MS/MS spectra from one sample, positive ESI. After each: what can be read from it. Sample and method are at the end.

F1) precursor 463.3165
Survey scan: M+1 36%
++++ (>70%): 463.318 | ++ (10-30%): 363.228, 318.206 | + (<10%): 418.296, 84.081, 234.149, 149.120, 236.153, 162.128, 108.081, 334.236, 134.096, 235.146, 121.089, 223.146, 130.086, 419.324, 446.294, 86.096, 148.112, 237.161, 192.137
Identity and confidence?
Best ion formula, uncertain: C26H43N2O5+. Confidence 0.63. Observed at 562 s. Energy setting: 32.
Fragment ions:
- 463.318 = C26H43N2O5+ precursor
- 418.296 = C25H40NO4+ (loss of CH3NO)
- 363.228 = C20H31N2O4+
- 318.206 = C19H28NO3+
- 237.161 = C13H21N2O2+
- 236.153 = C13H20N2O2+•
- 234.149 = C14H20NO2+
- 162.128 = C11H16N+
- 149.120 = C10H15N+•
- 148.112 = C10H14N+
- 134.096 = C9H12N+
- 130.086 = C6H12NO2+
- 121.089 = C8H11N+•
- 108.081 = C7H10N+
- 86.096 = C5H12N+
- 84.081 = C5H10N+

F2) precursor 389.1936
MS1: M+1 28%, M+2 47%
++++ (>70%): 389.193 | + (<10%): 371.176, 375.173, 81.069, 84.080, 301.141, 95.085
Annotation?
Small ions: 95.085 C7H11+, 81.069 C6H9+. Formula: undetermined. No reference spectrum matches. Observed at 563 s. Energy setting: 32.

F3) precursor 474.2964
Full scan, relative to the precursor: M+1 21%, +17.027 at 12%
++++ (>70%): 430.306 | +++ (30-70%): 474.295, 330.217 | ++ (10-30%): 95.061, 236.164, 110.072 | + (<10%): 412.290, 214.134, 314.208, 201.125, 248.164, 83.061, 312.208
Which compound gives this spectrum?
Best ion formula, uncertain: C26H40N3O5+. A better scan would help confirm this. Confidence 0.89. Observed at 563 s. Energy setting: 32.
Fragment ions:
- 474.295 = C26H40N3O5+ precursor
- 430.306 = C25H40N3O3+ (loss of CO2)
- 330.217 = C19H28N3O2+
- 236.164 = C14H22NO2+
- 110.072 = C5H8N3+
- 95.061 = C5H7N2+

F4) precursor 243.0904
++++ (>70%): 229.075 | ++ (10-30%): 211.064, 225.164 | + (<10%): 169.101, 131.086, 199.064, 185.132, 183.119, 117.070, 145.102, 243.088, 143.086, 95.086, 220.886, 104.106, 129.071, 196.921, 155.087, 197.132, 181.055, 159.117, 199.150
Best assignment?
Reads as metal adduct ion. A better scan would help confirm this. Confidence 0.87. The spectrum may be mixed. Observed at 563 s. Energy setting: 32.

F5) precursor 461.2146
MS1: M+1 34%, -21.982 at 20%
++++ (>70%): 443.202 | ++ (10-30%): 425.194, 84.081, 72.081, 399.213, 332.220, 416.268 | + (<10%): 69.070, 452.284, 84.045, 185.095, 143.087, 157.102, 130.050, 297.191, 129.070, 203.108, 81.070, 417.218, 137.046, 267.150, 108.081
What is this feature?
Precursor loses 2 H2O to 425.194. Small ions: 130.050 C5H8NO3+, 129.070 C10H9+, 84.081 C5H10N+, 84.045 C4H6NO+, 72.081 C4H10N+, 69.070 C5H9+. Commonly read as 84.081 (lysine or pipecolate immonium), though other structures fit. Formula: undetermined. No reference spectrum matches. Observed at 563 s. Energy setting: 32.

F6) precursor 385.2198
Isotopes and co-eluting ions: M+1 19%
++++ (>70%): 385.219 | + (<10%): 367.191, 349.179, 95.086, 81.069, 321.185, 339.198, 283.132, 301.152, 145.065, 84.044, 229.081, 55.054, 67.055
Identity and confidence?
Small ions: 95.086 C7H11+, 84.044 C4H6NO+, 81.069 C6H9+, 55.054 C4H7+. Commonly read as 84.044 (glutamate or glutamine fragment), though other structures fit. Formula: undetermined. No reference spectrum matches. Observed at 563 s. Energy setting: 32.

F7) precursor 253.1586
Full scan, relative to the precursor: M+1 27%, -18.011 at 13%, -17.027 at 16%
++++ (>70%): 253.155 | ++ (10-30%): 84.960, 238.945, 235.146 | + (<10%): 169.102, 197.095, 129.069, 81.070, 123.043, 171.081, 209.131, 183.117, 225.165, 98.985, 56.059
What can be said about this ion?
Precursor loses CO to 225.165. Small ions: 169.102 C13H13+, 81.070 C6H9+. Formula: undetermined. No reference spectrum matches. Observed at 563 s. Energy setting: 32.

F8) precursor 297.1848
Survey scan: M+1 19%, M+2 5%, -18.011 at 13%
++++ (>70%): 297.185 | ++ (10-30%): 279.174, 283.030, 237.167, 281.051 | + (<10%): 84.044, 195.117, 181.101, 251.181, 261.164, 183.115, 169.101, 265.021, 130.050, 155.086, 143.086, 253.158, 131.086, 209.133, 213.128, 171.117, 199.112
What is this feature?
Precursor loses H2O to 279.174, 2 H2O to 261.164. Small ions: 171.117 C13H15+, 169.101 C13H13+, 155.086 C12H11+, 143.086 C11H11+, 131.086 C10H11+, 84.044 C4H6NO+. Commonly read as 84.044 (glutamate or glutamine fragment), though other structures fit. Formula: undetermined. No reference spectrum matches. Observed at 564 s. Energy setting: 32.

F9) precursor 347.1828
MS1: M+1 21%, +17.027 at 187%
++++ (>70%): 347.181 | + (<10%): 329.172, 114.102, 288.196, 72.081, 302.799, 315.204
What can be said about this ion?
Best ion formula, uncertain: C18H28NaO5+. A better scan would help confirm this. Confidence 0.82. Observed at 564 s. Energy setting: 32.
Ranked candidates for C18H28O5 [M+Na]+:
- CCC1C(=O)CC(O)C1C=CC(O)CC=CCCCCC(=O)O 12%
- CCC1C(O)CC(=O)C1C=CC(O)CC=CCCCCC(=O)O 4%
- CCC=CCC1C(O)CC(=O)C1C=CC(O)CCCCC(=O)O 3%
- none of these 81%
Fragment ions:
- 347.181 = C18H28NaO5+ precursor
- 329.172 = C18H26NaO4+ (loss of H2O)

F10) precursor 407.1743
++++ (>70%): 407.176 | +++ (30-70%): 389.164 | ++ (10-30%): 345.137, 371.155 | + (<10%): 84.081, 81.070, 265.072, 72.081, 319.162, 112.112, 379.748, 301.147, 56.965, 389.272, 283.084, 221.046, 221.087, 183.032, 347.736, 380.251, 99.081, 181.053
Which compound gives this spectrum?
Precursor loses H2O to 389.164. Small ions: 112.112 C7H14N+, 99.081 C6H11O+, 84.081 C5H10N+, 81.070 C6H9+, 72.081 C4H10N+. Commonly read as 84.081 (lysine or pipecolate immonium), though other structures fit. Formula: undetermined. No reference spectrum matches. The spectrum may be mixed. Observed at 564 s. Energy setting: 32.

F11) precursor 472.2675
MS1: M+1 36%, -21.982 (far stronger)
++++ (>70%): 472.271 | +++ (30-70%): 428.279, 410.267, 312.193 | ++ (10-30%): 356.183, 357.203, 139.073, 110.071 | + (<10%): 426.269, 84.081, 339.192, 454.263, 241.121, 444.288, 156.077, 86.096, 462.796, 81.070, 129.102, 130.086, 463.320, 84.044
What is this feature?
Precursor loses CO2 to 428.279. Small ions: 156.077 C6H10N3O2+, 110.071 C5H8N3+, 86.096 C5H12N+, 84.081 C5H10N+. Commonly read as 110.071 (histidine immonium), 84.081 (lysine or pipecolate immonium), though other structures fit. Ranked ion formulas (unconfirmed): C25H39NNaO6+, score 0.09. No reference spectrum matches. Observed at 564 s. Energy setting: 32.

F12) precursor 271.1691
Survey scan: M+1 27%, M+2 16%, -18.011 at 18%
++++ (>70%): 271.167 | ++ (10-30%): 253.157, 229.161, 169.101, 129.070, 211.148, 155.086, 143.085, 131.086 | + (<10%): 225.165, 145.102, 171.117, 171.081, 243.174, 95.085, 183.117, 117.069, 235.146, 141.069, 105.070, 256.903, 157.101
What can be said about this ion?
Precursor loses CO to 243.174, C2H4O2 to 211.148. Small ions: 171.117 C13H15+, 169.101 C13H13+, 157.101 C12H13+, 155.086 C12H11+, 145.102 C11H13+, 143.085 C11H11+, 131.086 C10H11+, 129.070 C10H9+, 105.070 C8H9+, 95.085 C7H11+. Formula: undetermined. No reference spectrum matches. Observed at 565 s. Energy setting: 32.

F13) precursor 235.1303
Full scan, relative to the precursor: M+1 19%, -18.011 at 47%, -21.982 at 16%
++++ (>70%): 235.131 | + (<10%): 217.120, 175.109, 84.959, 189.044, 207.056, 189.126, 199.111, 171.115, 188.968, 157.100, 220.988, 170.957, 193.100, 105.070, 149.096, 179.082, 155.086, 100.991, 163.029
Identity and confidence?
Best ion formula, uncertain: C12H20NaO3+. Observed at 565 s. Energy setting: 32.

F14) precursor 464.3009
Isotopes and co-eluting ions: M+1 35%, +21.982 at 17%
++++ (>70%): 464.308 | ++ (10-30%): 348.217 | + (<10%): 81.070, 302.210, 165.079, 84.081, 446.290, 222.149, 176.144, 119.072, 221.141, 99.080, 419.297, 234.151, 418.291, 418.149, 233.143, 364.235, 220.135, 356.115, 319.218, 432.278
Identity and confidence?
Precursor loses H2O to 446.290. Small ions: 99.080 C6H11O+, 84.081 C5H10N+, 81.070 C6H9+. Commonly read as 84.081 (lysine or pipecolate immonium), though other structures fit. Formula: undetermined. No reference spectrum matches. Observed at 565 s. Energy setting: 32.

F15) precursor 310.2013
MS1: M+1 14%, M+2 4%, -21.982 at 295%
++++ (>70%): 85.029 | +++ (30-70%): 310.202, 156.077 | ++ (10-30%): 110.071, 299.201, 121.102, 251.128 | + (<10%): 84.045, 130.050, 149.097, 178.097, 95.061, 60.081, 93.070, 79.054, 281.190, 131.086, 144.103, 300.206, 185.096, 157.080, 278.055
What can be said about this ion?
Composition C17H28NO4+; not identified further. A better scan would help confirm this. Confidence 0.93. Observed at 566 s. Energy setting: 32.
Fragment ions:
- 310.202 = C17H28NO4+ precursor
- 251.128 = C14H19O4+ (loss of C3H9N)
- 149.097 = C10H13O+
- 130.050 = C5H8NO3+
- 121.102 = C9H13+
- 93.070 = C7H9+
- 85.029 = C4H5O2+
- 84.045 = C4H6NO+
- 79.054 = C6H7+
- 60.081 = C3H10N+

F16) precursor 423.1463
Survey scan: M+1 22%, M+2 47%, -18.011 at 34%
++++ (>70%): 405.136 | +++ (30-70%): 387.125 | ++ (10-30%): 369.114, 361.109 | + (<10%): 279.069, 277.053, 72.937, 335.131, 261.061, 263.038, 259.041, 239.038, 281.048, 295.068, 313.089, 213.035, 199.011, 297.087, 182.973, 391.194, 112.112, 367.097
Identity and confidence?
Precursor loses H2O to 405.136, 2 H2O to 387.125, 3 H2O to 369.114. Ranked ion formulas (unconfirmed): C16H28ClN4O5S+, score 0.15. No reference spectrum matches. Observed at 566 s. Energy setting: 32.

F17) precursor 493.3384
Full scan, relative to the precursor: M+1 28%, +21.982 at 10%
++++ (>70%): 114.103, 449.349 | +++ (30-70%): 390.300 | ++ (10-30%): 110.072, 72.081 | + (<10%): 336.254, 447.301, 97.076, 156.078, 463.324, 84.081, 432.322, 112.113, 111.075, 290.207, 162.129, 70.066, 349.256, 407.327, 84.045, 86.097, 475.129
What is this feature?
Best ion formula, uncertain: C26H45N4O5+. Confidence 0.58. Observed at 566 s. Energy setting: 32.
Fragment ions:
- 449.349 = C25H45N4O3+ (loss of CO2)
- 432.322 = C25H42N3O3+ (loss of CH3NO2)
- 407.327 = C24H43N2O3+ (loss of C2H2N2O2)
- 390.300 = C24H40NO3+
- 336.254 = C20H34NO3+
- 290.207 = C13H28N3O4+
- 156.078 = C6H10N3O2+
- 114.103 = C5H12N3+
- 112.113 = C7H14N+
- 110.072 = C5H8N3+
- 97.076 = C5H9N2+
- 84.081 = C5H10N+
- 72.081 = C4H10N+
- 70.066 = C4H8N+

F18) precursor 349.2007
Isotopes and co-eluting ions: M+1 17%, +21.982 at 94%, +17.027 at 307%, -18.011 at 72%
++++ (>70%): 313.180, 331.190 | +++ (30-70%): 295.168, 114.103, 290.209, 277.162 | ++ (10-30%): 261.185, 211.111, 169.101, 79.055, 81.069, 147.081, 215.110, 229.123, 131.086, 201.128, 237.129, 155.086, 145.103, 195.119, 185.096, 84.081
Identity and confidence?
Precursor loses H2O to 331.190, 2 H2O to 313.180, 3 H2O to 295.168. Small ions: 169.101 C13H13+, 131.086 C10H11+, 114.103 C5H12N3+, 84.081 C5H10N+. Formula: undetermined. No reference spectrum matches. Observed at 566 s. Energy setting: 32.

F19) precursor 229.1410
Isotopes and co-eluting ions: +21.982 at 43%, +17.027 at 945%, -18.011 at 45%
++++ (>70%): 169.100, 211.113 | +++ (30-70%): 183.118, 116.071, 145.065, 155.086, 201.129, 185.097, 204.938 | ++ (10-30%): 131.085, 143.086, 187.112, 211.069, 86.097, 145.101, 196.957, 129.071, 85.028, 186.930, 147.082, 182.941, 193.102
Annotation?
Small ions: 86.097 C5H12N+. Commonly read as 86.097 (leucine or isoleucine immonium), though other structures fit. Formula: undetermined. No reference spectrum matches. Observed at 567 s. Energy setting: 32.

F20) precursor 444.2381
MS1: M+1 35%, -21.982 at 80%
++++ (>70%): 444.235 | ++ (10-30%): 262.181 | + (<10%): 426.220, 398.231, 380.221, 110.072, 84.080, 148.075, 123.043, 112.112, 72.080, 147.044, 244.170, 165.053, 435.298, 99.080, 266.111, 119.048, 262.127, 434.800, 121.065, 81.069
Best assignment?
Precursor loses CH2O2 + H2O to 380.221. Small ions: 121.065 C8H9O+, 112.112 C7H14N+, 99.080 C6H11O+, 81.069 C6H9+, 72.080 C4H10N+. Formula: undetermined. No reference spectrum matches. Observed at 567 s. Energy setting: 32.

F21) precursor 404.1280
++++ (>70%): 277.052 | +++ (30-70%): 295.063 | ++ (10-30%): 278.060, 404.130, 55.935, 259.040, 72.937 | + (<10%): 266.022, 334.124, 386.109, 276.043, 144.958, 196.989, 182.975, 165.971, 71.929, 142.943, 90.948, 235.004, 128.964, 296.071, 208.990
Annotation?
Probably not a sample metabolite as such: iron adduct ion, FeC12H32N2O7S+. Confidence 0.80. Observed at 567 s. Energy setting: 32.

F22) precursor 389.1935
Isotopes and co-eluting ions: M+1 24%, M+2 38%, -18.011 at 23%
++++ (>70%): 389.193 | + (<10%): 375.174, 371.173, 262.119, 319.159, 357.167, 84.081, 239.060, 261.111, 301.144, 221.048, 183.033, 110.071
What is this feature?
Precursor loses CH4O to 357.167. Small ions: 110.071 C5H8N3+, 84.081 C5H10N+. Commonly read as 84.081 (lysine or pipecolate immonium), though other structures fit. Formula: undetermined. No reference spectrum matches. Observed at 567 s. Energy setting: 32.

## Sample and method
Organism: Homo sapiens
MS platform: Thermo Q Exactive HF-X Orbitrap
Run details: material: seminal plasma; birth outcome: Live birth; clinical group: low semen quality; seminal quality: LSQ; chromatography: Reversed phase; Acquity UPLC HSS T3 C18 (100 x 2.1mm, 1.8um)
Data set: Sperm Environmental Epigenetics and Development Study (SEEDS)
